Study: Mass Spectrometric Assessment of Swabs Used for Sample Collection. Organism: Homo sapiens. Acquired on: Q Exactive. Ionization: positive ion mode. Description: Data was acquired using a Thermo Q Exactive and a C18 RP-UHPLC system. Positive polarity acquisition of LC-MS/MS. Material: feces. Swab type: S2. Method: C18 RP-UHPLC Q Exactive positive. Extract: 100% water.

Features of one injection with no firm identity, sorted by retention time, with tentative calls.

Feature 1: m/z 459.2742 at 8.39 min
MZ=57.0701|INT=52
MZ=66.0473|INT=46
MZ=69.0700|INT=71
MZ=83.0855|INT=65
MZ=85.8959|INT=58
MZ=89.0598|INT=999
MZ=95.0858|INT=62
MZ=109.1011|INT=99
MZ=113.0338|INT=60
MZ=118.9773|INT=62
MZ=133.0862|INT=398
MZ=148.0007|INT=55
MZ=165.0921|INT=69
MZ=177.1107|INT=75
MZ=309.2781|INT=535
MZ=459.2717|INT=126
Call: Low-mass fragments fit 133.0862 C6H13O3+, 113.0338 C4H5N2O2+, 109.1011 C8H13+, 95.0858 C7H11+, 89.0598 C4H9O2+, 83.0855 C6H11+, 69.0700 C5H9+, 57.0701 C4H9+.

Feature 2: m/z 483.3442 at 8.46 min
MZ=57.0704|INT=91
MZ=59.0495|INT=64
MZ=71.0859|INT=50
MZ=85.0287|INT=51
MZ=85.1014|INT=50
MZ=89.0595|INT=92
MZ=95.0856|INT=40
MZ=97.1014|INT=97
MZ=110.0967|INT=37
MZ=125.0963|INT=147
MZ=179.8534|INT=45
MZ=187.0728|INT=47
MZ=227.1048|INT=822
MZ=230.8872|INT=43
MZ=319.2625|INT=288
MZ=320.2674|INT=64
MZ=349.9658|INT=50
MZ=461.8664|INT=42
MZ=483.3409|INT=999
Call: Low-mass fragments fit 125.0963 C8H13O+, 97.1014 C7H13+, 89.0595 C4H9O2+, 85.1014 C6H13+, 85.0287 C4H5O2+, 71.0859 C5H11+, 59.0495 C3H7O+, 57.0704 C4H9+. Tentative formulas, best first: C29H48NaO4+ (81% of fragment height).

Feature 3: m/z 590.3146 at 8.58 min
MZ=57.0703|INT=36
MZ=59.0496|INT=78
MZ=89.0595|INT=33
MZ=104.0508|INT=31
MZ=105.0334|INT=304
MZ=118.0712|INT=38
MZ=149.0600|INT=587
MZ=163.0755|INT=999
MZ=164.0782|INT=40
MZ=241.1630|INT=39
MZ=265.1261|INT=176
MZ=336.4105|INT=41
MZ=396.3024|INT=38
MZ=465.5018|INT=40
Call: Low-mass fragments fit 59.0496 C3H7O+. Tentative formulas, best first: C32H48NO7S+ (80% of fragment height).

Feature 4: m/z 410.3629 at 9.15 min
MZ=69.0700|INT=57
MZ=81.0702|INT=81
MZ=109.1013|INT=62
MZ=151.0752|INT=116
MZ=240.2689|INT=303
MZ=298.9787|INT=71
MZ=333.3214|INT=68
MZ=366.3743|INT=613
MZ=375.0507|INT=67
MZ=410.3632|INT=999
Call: Best ion formula, uncertain: C25H48NO3+. Confidence 0.75.
Annotated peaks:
m/z 69.0700 C5H9+
m/z 81.0702 C6H9+
m/z 109.1013 C8H13+
m/z 151.0752 C9H11O2+
m/z 240.2689 C16H34N+
m/z 366.3743 C24H48NO+ (CO2 lost)
m/z 410.3632 C25H48NO3+ (precursor)
